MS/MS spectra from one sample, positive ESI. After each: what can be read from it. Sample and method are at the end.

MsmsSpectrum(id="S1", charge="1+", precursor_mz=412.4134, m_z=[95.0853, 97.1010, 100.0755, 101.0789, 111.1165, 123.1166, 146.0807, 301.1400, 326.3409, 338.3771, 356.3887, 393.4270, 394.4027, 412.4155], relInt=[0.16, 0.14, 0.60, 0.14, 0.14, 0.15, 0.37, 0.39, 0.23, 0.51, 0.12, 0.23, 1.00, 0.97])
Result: Ion formula probably C26H54NO2+. A better scan would help confirm this. tR 46.7 min.
Fragment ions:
95.0853 C7H11+
97.1010 C7H13+
100.0755 C5H10NO+
111.1165 C8H15+
123.1166 C9H15+
326.3409 C21H44NO+ (loss of C5H10O)
338.3771 C23H48N+ (loss of C3H6O2)
356.3887 C23H50NO+ (loss of C3H4O)
394.4027 C26H52NO+ (loss of H2O)
412.4155 precursor

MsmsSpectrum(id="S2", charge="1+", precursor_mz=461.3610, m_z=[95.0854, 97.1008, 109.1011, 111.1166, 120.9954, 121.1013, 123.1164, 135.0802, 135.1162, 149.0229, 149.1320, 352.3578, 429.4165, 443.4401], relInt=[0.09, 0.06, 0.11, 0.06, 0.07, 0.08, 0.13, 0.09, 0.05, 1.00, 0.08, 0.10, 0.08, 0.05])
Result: C29H49O4+; most likely C29H48O4 as [M+H]+. No structure assigned. Class: Benzene and substituted derivatives. tR 46.9 min.
Ranked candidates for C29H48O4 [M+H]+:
1-O-decyl 2-O-undecyl benzene-1,2-dicarboxylate, CCCCCCCCCCCOC(=O)c1ccccc1C(=O)OCCCCCCCCCC: 0.19
2-henicosoxycarbonylbenzoic acid, CCCCCCCCCCCCCCCCCCCCCOC(=O)c1ccccc1C(=O)O: 0.07
1-O-decyl 2-O-(9-methyldecyl) benzene-1,2-dicarboxylate, CCCCCCCCCCOC(=O)c1ccccc1C(=O)OCCCCCCCCC(C)C: 0.03
not listed: 0.71
Fragment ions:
95.0854 C7H11+
97.1008 C7H13+
109.1011 C8H13+
111.1166 C8H15+
121.1013 C9H13+
123.1164 C9H15+
135.0802 C9H11O+
135.1162 C10H15+
149.0229 C8H5O3+
149.1320 C11H17+

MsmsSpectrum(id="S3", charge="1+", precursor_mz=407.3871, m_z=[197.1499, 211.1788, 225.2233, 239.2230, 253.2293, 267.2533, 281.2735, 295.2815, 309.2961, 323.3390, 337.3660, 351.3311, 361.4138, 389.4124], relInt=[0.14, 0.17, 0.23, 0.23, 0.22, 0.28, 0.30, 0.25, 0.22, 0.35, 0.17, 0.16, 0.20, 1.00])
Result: Ion formula C27H51O2+; adduct and structure open. A better scan would help confirm this. Much of the strong signal is not assigned to this ion. tR 46.9 min.

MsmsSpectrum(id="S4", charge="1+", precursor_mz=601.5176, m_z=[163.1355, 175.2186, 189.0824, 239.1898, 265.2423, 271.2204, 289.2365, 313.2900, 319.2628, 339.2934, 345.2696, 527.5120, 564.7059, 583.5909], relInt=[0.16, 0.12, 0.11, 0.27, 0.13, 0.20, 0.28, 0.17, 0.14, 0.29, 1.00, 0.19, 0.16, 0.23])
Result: Ion formula probably C39H69O4+. Much of the strong signal is not assigned to this ion. tR 47.1 min.

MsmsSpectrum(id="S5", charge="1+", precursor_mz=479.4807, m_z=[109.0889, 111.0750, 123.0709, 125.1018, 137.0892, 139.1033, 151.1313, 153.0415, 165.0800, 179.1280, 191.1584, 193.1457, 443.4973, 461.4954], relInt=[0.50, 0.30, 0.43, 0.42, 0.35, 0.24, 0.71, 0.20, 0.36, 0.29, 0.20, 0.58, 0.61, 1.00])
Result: Ion formula probably C32H63O2+. A better scan would help confirm this. Much of the strong signal is not assigned to this ion. tR 47.2 min.

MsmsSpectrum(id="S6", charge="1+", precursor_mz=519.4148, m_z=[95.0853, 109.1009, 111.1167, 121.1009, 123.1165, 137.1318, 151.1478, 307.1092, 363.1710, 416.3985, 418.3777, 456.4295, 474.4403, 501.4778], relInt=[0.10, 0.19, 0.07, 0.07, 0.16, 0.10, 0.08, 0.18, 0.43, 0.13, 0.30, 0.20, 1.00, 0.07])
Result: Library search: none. Formula: undetermined. Low-mass fragments fit 151.1478 C11H19+, 137.1318 C10H17+, 123.1165 C9H15+, 121.1009 C9H13+, 111.1167 C8H15+, 109.1009 C8H13+, 95.0853 C7H11+. tR 47.2 min.

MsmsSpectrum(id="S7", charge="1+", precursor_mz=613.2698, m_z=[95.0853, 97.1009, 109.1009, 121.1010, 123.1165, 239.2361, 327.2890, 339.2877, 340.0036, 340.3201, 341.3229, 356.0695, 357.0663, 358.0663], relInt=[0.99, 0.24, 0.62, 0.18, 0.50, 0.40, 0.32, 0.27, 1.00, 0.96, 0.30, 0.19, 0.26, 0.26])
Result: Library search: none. Formula: undetermined. Low-mass fragments fit 123.1165 C9H15+, 121.1010 C9H13+, 109.1009 C8H13+, 97.1009 C7H13+, 95.0853 C7H11+. tR 47.2 min.

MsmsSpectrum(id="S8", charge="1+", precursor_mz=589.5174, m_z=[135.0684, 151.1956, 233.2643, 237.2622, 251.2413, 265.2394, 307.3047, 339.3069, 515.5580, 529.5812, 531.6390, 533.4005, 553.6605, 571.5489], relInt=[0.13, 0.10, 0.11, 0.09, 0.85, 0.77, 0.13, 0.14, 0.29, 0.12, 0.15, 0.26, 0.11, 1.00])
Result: Ion formula probably C38H69O4+. Much of the strong signal is not assigned to this ion. tR 47.3 min.

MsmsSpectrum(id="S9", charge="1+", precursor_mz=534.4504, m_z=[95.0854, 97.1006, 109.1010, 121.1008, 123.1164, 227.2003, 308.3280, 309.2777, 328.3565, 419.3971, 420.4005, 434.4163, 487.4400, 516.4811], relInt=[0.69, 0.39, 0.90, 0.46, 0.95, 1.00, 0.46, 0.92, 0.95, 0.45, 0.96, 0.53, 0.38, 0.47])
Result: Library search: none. Formula: undetermined. Low-mass fragments fit 123.1164 C9H15+, 121.1008 C9H13+, 109.1010 C8H13+, 97.1006 C7H13+, 95.0854 C7H11+. tR 47.5 min.

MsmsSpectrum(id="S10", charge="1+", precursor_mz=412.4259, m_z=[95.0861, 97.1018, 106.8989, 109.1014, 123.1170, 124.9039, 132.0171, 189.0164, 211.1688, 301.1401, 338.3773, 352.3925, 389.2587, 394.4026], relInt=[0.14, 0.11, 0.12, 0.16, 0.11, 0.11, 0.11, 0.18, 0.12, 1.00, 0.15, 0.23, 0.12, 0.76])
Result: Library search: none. Formula: undetermined. Low-mass fragments fit 123.1170 C9H15+, 109.1014 C8H13+, 97.1018 C7H13+, 95.0861 C7H11+. tR 47.8 min.

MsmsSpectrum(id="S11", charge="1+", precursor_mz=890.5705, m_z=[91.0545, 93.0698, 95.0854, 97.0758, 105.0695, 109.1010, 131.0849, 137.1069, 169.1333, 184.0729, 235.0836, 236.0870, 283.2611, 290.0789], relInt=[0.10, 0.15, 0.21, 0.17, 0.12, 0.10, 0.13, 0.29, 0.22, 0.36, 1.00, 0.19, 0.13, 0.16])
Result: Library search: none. Formula: undetermined. Low-mass fragments fit 137.1069 C8H13N2+, 131.0849 C10H11+, 109.1010 C8H13+, 105.0695 C8H9+, 97.0758 C5H9N2+, 95.0854 C7H11+, 93.0698 C7H9+, 91.0545 C7H7+. tR 47.8 min.

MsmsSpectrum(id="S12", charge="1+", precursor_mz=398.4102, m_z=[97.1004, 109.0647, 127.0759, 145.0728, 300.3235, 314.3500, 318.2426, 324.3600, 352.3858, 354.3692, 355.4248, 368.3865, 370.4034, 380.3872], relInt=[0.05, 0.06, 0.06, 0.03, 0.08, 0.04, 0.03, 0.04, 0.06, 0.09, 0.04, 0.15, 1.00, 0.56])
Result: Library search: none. Formula: undetermined. Low-mass fragments fit 127.0759 C7H11O2+, 109.0647 C7H9O+, 97.1004 C7H13+. tR 47.9 min.

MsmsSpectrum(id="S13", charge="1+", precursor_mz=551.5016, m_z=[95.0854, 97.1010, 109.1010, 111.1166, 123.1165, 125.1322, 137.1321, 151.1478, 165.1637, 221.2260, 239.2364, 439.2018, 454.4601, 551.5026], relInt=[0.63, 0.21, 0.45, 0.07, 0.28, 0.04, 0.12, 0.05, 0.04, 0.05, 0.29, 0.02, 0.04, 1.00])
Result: Ion formula C35H67O4+; adduct and structure open. tR 48.1 min.
Fragment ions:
95.0854 C7H11+
97.1010 C7H13+
109.1010 C8H13+
111.1166 C8H15+
123.1165 C9H15+
125.1322 C9H17+
137.1321 C10H17+
151.1478 C11H19+
165.1637 C12H21+
221.2260 C16H29+
239.2364 C16H31O+
551.5026 precursor

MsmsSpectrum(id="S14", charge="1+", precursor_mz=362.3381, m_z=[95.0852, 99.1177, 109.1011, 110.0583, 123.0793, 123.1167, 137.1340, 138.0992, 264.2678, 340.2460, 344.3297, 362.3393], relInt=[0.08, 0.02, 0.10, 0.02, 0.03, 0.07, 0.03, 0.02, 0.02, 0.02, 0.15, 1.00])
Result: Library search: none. Formula candidates: C22H45NNaO+ (75% of fragment height). Low-mass fragments fit 123.1167 C9H15+, 109.1011 C8H13+, 95.0852 C7H11+. tR 48.1 min.

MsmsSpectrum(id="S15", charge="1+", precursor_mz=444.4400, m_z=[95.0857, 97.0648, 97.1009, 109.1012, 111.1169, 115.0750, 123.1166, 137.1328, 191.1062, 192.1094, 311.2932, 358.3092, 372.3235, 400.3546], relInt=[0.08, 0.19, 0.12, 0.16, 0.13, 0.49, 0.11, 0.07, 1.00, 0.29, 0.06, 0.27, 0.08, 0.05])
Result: Ion formula probably C27H58NO3+. A better scan would help confirm this. tR 48.2 min.

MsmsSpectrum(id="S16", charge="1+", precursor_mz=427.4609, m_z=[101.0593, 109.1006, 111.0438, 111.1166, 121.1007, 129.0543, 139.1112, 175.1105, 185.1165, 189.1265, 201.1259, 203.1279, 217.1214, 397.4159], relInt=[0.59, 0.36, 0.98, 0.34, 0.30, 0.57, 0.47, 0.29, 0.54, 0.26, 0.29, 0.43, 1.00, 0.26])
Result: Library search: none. Formula: undetermined. Low-mass fragments fit 121.1007 C9H13+, 111.1166 C8H15+, 109.1006 C8H13+. tR 48.2 min.

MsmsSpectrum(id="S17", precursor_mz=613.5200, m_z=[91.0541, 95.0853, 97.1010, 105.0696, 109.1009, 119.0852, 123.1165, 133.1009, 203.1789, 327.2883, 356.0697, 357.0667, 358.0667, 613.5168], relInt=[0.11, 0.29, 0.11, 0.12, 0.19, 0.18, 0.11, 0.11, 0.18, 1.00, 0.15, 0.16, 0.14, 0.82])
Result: Ion formula probably C40H69O4+. tR 48.3 min.
Fragment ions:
91.0541 C7H7+
95.0853 C7H11+
97.1010 C7H13+
105.0696 C8H9+
109.1009 C8H13+
119.0852 C9H11+
123.1165 C9H15+
133.1009 C10H13+
203.1789 C15H23+
327.2883 C20H39O3+
613.5168 precursor

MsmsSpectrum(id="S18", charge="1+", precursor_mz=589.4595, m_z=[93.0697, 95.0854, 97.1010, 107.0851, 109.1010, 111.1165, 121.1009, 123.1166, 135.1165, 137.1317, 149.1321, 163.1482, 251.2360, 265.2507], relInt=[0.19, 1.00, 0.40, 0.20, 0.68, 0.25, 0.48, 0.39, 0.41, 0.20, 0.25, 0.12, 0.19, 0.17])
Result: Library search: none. Formula candidates: C40H61O3+ (96% of fragment height). Under C40H61O3+: fragments: 265.2507 C18H33O+, 251.2360 C17H31O+, 163.1482 C12H19+, 149.1321 C11H17+, 137.1317 C10H17+, 135.1165 C10H15+, 123.1166 C9H15+, 121.1009 C9H13+, 111.1165 C8H15+, 109.1010 C8H13+, 107.0851 C8H11+, 97.1010 C7H13+, 95.0854 C7H11+, 93.0697 C7H9+. tR 48.6 min.

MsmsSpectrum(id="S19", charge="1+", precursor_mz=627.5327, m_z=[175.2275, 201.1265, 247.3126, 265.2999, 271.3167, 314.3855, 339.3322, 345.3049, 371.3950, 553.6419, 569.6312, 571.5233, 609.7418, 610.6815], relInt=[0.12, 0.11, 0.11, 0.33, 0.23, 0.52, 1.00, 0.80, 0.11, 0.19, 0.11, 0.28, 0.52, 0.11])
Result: Ion formula probably C41H71O4+. Much of the strong signal is not assigned to this ion. tR 48.7 min.

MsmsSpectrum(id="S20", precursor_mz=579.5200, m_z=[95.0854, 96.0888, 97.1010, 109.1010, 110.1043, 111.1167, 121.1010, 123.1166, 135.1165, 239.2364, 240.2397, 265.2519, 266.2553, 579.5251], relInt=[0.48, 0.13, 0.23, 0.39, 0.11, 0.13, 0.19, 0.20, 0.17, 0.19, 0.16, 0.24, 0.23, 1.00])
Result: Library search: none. Formula: undetermined. Low-mass fragments fit 135.1165 C10H15+, 123.1166 C9H15+, 121.1010 C9H13+, 111.1167 C8H15+, 109.1010 C8H13+, 97.1010 C7H13+, 95.0854 C7H11+. tR 48.9 min.

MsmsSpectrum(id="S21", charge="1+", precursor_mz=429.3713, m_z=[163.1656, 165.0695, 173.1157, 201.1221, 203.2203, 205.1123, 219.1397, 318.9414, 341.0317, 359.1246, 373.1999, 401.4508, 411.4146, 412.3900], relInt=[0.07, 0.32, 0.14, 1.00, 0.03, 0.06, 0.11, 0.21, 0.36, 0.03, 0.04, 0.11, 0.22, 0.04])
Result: Ion formula probably C29H49O2+. A better scan would help confirm this. Much of the strong signal is not assigned to this ion. tR 49.0 min.

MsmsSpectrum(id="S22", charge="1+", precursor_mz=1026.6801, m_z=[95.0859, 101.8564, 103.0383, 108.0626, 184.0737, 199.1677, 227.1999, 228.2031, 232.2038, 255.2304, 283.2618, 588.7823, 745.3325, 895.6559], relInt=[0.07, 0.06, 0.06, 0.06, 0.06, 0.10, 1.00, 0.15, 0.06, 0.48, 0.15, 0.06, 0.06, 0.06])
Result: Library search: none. Formula: undetermined. Low-mass fragments fit 103.0383 C4H7O3+, 95.0859 C7H11+. tR 49.0 min.

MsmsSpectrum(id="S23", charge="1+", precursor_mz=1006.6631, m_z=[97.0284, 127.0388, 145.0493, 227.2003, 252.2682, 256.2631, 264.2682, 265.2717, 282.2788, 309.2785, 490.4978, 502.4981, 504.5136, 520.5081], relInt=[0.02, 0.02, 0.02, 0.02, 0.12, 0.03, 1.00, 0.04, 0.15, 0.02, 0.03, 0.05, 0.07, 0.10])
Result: Tentatively iGb3Cer d18:1/16:0, CCCCCCCCCCCCCC=CC(O)C(COC1OC(CO)C(OC2OC(CO)C(O)C(OC3OC(CO)C(O)C(O)C3O)C2O)C(O)C1O)NC(=O)CCCCCCCCCCCCCCC or a related isomer (C52H97NO18, [M+H-H2O]+). tR 49.3 min.
Ranked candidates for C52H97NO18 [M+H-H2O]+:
CCCCCCCCCCCCCC=CC(O)C(COC1OC(CO)C(OC2OC(CO)C(OC3OC(CO)C(O)C(O)C3O)C(O)C2O)C(O)C1O)NC(=O)CCCCCCCCCCCCCCC: 0.24
iGb3Cer d18:1/16:0, CCCCCCCCCCCCCC=CC(O)C(COC1OC(CO)C(OC2OC(CO)C(O)C(OC3OC(CO)C(O)C(O)C3O)C2O)C(O)C1O)NC(=O)CCCCCCCCCCCCCCC: 0.06
CCCCCCCCCCCCCC=CC(O)C(COC1OC(COC2OC(COC3OC(CO)C(O)C(O)C3O)C(O)C(O)C2O)C(O)C(O)C1O)NC(=O)CCCCCCCCCCCCCCC: 0.04
not listed: 0.66
Fragment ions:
252.2682 C17H34N+
264.2682 C18H34N+
282.2788 C18H36NO+
502.4981 C34H64NO+
504.5136 C34H66NO+

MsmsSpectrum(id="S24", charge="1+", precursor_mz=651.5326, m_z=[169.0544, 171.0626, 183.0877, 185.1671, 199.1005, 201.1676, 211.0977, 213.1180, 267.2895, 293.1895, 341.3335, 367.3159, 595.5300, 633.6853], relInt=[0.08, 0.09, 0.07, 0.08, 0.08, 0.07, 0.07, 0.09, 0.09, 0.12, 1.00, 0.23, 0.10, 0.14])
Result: Ion formula C43H71O4+; adduct and structure open. A better scan would help confirm this. Much of the strong signal is not assigned to this ion. tR 49.4 min.

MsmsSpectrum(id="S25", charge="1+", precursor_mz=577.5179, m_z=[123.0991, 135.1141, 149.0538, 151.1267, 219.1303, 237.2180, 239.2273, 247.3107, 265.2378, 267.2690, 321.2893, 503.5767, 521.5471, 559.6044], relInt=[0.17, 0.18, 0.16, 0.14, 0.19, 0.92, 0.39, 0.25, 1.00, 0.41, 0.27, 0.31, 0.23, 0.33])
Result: Ion formula probably C37H69O4+. tR 49.4 min.

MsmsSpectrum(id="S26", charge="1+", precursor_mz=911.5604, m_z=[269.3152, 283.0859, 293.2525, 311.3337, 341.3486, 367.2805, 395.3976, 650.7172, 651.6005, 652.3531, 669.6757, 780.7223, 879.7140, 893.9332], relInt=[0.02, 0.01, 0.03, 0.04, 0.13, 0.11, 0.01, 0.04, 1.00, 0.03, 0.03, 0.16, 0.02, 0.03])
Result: C49H84O13P+; most likely C49H83O13P as [M+H]+. No structure assigned. Class: Glycerophospholipids. A better scan would help confirm this. tR 49.6 min.

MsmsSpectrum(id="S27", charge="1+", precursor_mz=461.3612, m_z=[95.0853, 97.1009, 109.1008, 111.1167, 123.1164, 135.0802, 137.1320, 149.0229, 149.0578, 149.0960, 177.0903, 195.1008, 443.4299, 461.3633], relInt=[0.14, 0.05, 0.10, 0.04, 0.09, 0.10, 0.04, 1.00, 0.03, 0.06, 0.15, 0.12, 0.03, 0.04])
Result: Ion formula probably C29H49O4+. tR 50.0 min.
Fragment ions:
95.0853 C7H11+
97.1009 C7H13+
109.1008 C8H13+
123.1164 C9H15+
135.0802 C9H11O+
137.1320 C10H17+
149.0229 C8H5O3+
149.0960 C10H13O+
177.0903 C11H13O2+
195.1008 C11H15O3+
461.3633 precursor

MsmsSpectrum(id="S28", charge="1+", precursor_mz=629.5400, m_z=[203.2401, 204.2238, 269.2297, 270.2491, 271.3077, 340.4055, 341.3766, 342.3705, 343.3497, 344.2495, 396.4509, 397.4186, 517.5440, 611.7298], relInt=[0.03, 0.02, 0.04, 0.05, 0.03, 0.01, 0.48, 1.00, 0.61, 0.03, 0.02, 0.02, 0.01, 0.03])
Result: Ion formula probably C41H71O4+. The selected precursor is its M+2 isotope peak. tR 50.1 min.

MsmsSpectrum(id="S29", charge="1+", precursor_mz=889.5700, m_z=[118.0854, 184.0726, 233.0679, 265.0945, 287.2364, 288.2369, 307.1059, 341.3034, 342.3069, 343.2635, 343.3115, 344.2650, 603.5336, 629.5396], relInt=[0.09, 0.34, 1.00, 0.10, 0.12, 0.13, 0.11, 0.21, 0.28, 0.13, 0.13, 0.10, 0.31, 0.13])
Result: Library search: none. Formula: undetermined. Low-mass fragments fit 118.0854 C5H12NO2+. tR 50.1 min.

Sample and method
Organism or sample type: Homo sapiens
Acquired on: LTQ Orbitrap Velos
Material: primary lung fibroblasts
Treatment: mock infection (control)
Method: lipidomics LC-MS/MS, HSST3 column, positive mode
Time: 48 h
Dataset: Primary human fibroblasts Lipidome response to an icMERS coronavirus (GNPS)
